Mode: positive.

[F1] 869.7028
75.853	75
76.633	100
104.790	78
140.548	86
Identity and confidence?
Composition C53H98KO6+; not identified further. Another ion of the same compound would help confirm this.

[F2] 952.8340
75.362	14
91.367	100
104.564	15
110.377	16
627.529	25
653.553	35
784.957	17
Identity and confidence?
Composition C61H110NO6+; not identified further. Much of the strong signal is not assigned to this ion.

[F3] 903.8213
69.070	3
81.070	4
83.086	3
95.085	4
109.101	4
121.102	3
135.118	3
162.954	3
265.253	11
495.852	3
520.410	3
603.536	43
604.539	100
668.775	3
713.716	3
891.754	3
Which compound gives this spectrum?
Composition C57H108NO6+; not identified further. The selected precursor is its M+1 isotope peak.

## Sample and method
Organism: Homo sapiens
Mass spectrometer: Thermo Q Exactive Orbitrap
Study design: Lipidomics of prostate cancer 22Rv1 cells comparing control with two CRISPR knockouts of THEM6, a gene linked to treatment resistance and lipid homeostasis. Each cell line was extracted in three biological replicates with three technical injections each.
Genotype: THEM6 knockout 2 (CRISPR)
Extract: butanol-methanol 1:1
Strain: 22Rv1
Material: prostate cancer cells
Run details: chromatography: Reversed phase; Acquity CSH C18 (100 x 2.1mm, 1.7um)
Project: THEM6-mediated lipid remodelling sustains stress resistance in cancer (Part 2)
